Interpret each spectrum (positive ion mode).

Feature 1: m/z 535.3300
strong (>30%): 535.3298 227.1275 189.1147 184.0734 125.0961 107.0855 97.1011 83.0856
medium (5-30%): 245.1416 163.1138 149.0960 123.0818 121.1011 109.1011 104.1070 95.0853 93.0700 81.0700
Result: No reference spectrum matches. No confident formula. Low-mass fragments fit 109.1011 C8H13+, 107.0855 C8H11+, 104.1070 C5H14NO+, 97.1011 C7H13+, 95.0853 C7H11+, 93.0700 C7H9+, 83.0856 C6H11+, 81.0700 C6H9+. Often a marker: 104.1070 (choline); isomers are possible. RT = 4.4 min

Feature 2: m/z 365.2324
strong (>30%): 365.2359 95.0853 85.0647 57.0702
medium (5-30%): 291.1941 207.1378 165.0909 163.1114 137.0961 125.0975 119.0856 109.1013 109.0646 107.0856 99.0803 99.0440 93.0697 81.0700
Result: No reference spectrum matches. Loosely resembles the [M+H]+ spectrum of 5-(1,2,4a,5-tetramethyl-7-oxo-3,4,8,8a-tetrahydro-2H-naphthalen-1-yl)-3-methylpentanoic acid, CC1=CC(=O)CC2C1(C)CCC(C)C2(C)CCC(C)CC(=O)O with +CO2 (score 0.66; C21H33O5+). Tentative formulas, best first: C21H33O5+ 0.53. Assuming C21H33O5+: assigned ions: 291.1941 C18H27O3+, 207.1378 C13H19O2+, 165.0909 C10H13O2+, 163.1114 C11H15O+, 137.0961 C9H13O+, 119.0856 C9H11+, 109.1013 C8H13+, 109.0646 C7H9O+, 107.0856 C8H11+, 99.0803 C6H11O+, 99.0440 C5H7O2+, 95.0853 C7H11+, 93.0697 C7H9+, 85.0647 C5H9O+, 81.0700 C6H9+, 57.0702 C4H9+. RT = 4.5 min

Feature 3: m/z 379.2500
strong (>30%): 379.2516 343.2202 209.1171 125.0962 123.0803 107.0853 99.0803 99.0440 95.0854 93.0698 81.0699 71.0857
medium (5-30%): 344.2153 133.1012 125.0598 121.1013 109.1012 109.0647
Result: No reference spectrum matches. Tentative formulas, best first: C22H35O5+ 0.21. Precursor loses H2O + NH3 to 344.2153. Low-mass fragments fit 133.1012 C10H13+, 109.1012 C8H13+, 107.0853 C8H11+, 95.0854 C7H11+, 93.0698 C7H9+, 81.0699 C6H9+, 71.0857 C5H11+. RT = 4.5 min

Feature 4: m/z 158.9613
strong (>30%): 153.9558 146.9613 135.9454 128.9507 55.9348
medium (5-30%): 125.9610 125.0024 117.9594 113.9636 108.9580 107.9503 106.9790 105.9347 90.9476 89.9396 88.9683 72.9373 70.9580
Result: Likely inorganic or metal-containing ion. Estimated probability 0.80. RT = 4.5 min

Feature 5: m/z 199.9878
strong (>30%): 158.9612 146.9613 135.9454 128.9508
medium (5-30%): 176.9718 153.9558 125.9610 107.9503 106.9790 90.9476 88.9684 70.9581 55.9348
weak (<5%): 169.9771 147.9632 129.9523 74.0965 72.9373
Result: Likely inorganic or metal-containing ion. Estimated probability 0.80. RT = 4.6 min

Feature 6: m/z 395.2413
strong (>30%): 395.2472 209.1170 127.1117 125.0960 123.0804 109.1011 107.0854 99.0803 99.0439 95.0854 81.0699 71.0493
medium (5-30%): 379.3130 155.1064 133.1011 121.1011 109.0647 93.0707
Result: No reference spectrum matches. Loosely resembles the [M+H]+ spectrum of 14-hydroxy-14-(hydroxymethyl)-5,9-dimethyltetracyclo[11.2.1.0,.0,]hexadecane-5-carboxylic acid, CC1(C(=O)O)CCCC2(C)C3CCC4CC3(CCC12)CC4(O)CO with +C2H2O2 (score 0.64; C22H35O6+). Tentative formulas, best first: C22H35O6+ 0.34. Low-mass fragments fit 133.1011 C10H13+, 109.1011 C8H13+, 107.0854 C8H11+, 95.0854 C7H11+, 93.0707 C7H9+, 81.0699 C6H9+. RT = 4.6 min

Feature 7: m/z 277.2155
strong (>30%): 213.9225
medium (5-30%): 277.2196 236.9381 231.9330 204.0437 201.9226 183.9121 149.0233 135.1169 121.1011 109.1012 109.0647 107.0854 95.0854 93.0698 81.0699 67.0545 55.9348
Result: The ion is C18H29O2+. Much of the strong signal is not assigned to this ion. RT = 4.7 min

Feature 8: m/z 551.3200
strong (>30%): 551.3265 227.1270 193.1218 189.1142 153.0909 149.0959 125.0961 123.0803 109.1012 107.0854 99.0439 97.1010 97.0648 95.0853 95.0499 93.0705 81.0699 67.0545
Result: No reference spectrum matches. No confident formula. Low-mass fragments fit 109.1012 C8H13+, 107.0854 C8H11+, 97.1010 C7H13+, 95.0853 C7H11+, 95.0499 C6H7O+, 93.0705 C7H9+, 81.0699 C6H9+, 67.0545 C5H7+. RT = 4.7 min

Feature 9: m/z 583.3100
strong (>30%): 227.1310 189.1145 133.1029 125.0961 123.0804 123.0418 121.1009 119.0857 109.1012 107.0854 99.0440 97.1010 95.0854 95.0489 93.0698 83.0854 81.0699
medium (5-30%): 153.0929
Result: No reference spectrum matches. No confident formula. Low-mass fragments fit 119.0857 C9H11+, 109.1012 C8H13+, 107.0854 C8H11+, 97.1010 C7H13+, 95.0854 C7H11+, 93.0698 C7H9+, 83.0854 C6H11+, 81.0699 C6H9+. RT = 4.7 min

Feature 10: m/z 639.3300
strong (>30%): 639.3333 [precursor] 227.1275 [C12H19O4+] 225.1095 [C10H18NaO4+] 125.0962
medium (5-30%): 451.2305 437.2137 211.0941 [C9H16NaO4+] 189.1148 153.0906 [C9H13O2+] 123.0804 121.1013 109.0646 [C7H9O+] 107.0854 [C8H11+] 99.0439 [C5H7O2+] 97.1011 [C7H13+] 95.0856 [C7H11+] 93.0698 [C7H9+] 81.0698 [C6H9+]
Result: Best ion formula, uncertain: C31H52NaO12+. RT = 4.7 min

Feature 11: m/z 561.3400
strong (>30%): 561.3434 [precursor] 227.1274 [C12H19O4+] 213.1118 [C11H17O4+] 189.1123 [C9H17O4+] 125.0961 111.0804 [C7H11O+] 107.0855 [C8H11+] 97.1012 [C7H13+] 95.0855 [C7H11+] 83.0855 [C6H11+] 83.0491 [C5H7O+] 81.0700 [C6H9+]
medium (5-30%): 245.1378 175.0968 [C8H15O4+] 123.0805 109.1010 [C8H13+] 67.0545 [C5H7+] 55.0546 [C4H7+]
Result: Best ion formula, uncertain: C30H50NaO8+. Another ion of the same compound would help confirm this. Estimated probability 0.69. RT = 4.8 min

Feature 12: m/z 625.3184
strong (>30%): 625.3185 [precursor] 437.2144 211.0940 [C9H16NaO4+]
medium (5-30%): 438.2178 227.1275 [C12H19O4+] 212.0971 189.1121 [C9H17O4+] 125.0961 107.0855 [C8H11+] 97.1011 [C7H13+]
weak (<5%): 249.1093 [C12H18NaO4+] 228.1314 193.0848 171.1015 [C9H15O3+] 126.1011 83.0855 [C6H11+] 67.0545 [C5H7+] 55.0547 [C4H7+]
Result: Best ion formula, uncertain: C30H50NaO12+. RT = 4.8 min

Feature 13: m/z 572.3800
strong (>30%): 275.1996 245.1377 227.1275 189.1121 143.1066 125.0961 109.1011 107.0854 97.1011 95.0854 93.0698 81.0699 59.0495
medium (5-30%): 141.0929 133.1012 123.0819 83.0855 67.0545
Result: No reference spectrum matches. Tentative formulas, best first: C30H54NO9+ 0.24. Low-mass fragments fit 133.1012 C10H13+, 109.1011 C8H13+, 107.0854 C8H11+, 97.1011 C7H13+, 95.0854 C7H11+, 93.0698 C7H9+, 83.0855 C6H11+, 81.0699 C6H9+, 67.0545 C5H7+, 59.0495 C3H7O+. RT = 4.8 min

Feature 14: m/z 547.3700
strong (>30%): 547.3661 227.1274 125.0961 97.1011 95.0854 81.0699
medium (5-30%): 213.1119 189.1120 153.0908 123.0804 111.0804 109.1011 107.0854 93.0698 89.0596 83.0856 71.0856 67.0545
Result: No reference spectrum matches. No confident formula. Low-mass fragments fit 109.1011 C8H13+, 107.0854 C8H11+, 97.1011 C7H13+, 95.0854 C7H11+, 93.0698 C7H9+, 89.0596 C4H9O2+, 83.0856 C6H11+, 81.0699 C6H9+, 71.0856 C5H11+, 67.0545 C5H7+. Often a marker: 89.0596 (polyethylene glycol unit); isomers are possible. RT = 5.1 min

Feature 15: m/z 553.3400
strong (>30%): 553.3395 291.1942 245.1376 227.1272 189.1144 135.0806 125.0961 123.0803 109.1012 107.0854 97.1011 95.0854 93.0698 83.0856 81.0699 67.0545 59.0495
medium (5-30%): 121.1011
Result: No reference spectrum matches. Tentative formulas, best first: C30H49O9+ 0.09. Low-mass fragments fit 109.1012 C8H13+, 107.0854 C8H11+, 97.1011 C7H13+, 95.0854 C7H11+, 93.0698 C7H9+, 83.0856 C6H11+, 81.0699 C6H9+, 67.0545 C5H7+, 59.0495 C3H7O+. RT = 5.1 min

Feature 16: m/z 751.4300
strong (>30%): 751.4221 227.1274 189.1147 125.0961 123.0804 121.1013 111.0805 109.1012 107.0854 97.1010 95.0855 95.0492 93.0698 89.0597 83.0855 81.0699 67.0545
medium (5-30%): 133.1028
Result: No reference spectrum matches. No confident formula. Low-mass fragments fit 109.1012 C8H13+, 107.0854 C8H11+, 97.1010 C7H13+, 95.0855 C7H11+, 93.0698 C7H9+, 89.0597 C4H9O2+, 83.0855 C6H11+, 81.0699 C6H9+, 67.0545 C5H7+. Often a marker: 89.0597 (polyethylene glycol unit); isomers are possible. RT = 5.1 min

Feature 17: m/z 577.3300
strong (>30%): 245.1377 227.1275 [C12H19O4+] 189.1122 [C9H17O4+] 125.0961 109.1012 [C8H13+] 97.1011 [C7H13+] 95.0854 [C7H11+] 89.0597 83.0855 [C6H11+] 81.0699 [C6H9+]
medium (5-30%): 133.1011 [C10H13+] 121.1011 107.0854 [C8H11+] 93.0698 [C7H9+] 71.0857 [C5H11+] 69.0701 [C5H9+] 67.0545 [C5H7+] 57.0703 [C4H9+]
Result: Best ion formula, uncertain: C30H51NaO7P+. Another ion of the same compound would help confirm this. Estimated probability 0.52. RT = 5.2 min

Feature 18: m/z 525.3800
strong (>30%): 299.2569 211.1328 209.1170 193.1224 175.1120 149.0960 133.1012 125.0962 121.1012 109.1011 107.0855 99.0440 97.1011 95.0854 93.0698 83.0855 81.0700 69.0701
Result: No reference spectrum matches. Tentative formulas, best first: C30H53O7+ 0.33. Low-mass fragments fit 133.1012 C10H13+, 109.1011 C8H13+, 107.0855 C8H11+, 97.1011 C7H13+, 95.0854 C7H11+, 93.0698 C7H9+, 83.0855 C6H11+, 81.0700 C6H9+, 69.0701 C5H9+. RT = 5.6 min

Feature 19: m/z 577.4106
strong (>30%): 577.4096 [precursor] 267.1199 [C12H20NaO5+]
medium (5-30%): 313.2729 [C19H37O3+] 125.0973 121.1011 119.0854 [C9H11+] 109.1013 [C8H13+] 107.0853 [C8H11+] 97.1012 [C7H13+] 97.0648 [C6H9O+] 95.0854 [C7H11+] 93.0698 [C7H9+] 89.0604 83.0856 [C6H11+] 81.0699 [C6H9+] 71.0857 [C5H11+] 59.0495 [C3H7O+] 57.0704 [C4H9+]
Result: Best ion formula, uncertain: C32H58NaO7+. A better scan would help confirm this. Estimated probability 0.62. RT = 5.7 min

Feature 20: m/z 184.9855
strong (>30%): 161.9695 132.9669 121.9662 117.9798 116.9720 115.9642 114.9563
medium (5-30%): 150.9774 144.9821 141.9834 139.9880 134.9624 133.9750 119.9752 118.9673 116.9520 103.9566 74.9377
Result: Likely inorganic or metal-containing ion. Estimated probability 0.80. RT = 5.8 min

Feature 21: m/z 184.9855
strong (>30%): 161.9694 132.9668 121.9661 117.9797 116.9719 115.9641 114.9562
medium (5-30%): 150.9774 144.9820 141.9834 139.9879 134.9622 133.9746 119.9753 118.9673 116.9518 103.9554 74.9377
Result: Likely inorganic or metal-containing ion. Estimated probability 0.80. RT = 6.0 min

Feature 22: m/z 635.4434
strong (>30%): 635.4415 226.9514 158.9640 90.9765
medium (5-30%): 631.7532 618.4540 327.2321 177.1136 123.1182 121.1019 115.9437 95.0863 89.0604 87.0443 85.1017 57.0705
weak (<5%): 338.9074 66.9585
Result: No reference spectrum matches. No confident formula. Low-mass fragments fit 95.0863 C7H11+, 89.0604 C4H9O2+, 87.0443 C4H7O2+, 85.1017 C6H13+, 57.0705 C4H9+. Often a marker: 89.0604 (polyethylene glycol unit); isomers are possible. RT = 6.0 min

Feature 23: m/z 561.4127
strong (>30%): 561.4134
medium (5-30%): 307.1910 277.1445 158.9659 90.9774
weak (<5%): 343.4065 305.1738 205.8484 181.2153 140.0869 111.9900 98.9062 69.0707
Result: Best ion formula, uncertain: C32H58NaO6+. Another ion of the same compound would help confirm this. RT = 6.0 min

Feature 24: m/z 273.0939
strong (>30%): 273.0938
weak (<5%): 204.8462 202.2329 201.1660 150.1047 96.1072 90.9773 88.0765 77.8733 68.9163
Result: Best ion formula, uncertain: C10H18NaO7+. Another ion of the same compound would help confirm this. RT = 6.0 min

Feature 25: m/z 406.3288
strong (>30%): 406.3280 [precursor] 360.3232 [C24H42NO+ loss of CH2O2]
medium (5-30%): 361.3334 198.9657 184.8905 90.9774
weak (<5%): 103.8511
Result: Best ion formula, uncertain: C25H44NO3+. A better scan would help confirm this. Estimated probability 0.77. RT = 6.1 min.
Chance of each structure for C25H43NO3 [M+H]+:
  14% 2-amino-3-(4-hexadecoxyphenyl)propanoic acid, CCCCCCCCCCCCCCCCOc1ccc(CC(N)C(=O)O)cc1
  7% 2-(hexadecylamino)-3-(4-hydroxyphenyl)propanoic acid, CCCCCCCCCCCCCCCCNC(Cc1ccc(O)cc1)C(=O)O
  79% other

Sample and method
Organism: Homo sapiens
Instrument: Q Exactive
Preparation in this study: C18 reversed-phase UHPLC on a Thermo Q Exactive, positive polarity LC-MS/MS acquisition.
Method: C18 RP-UHPLC, positive mode, Q Exactive
Material: feces
Data set: ONR HumanStudy
Accession: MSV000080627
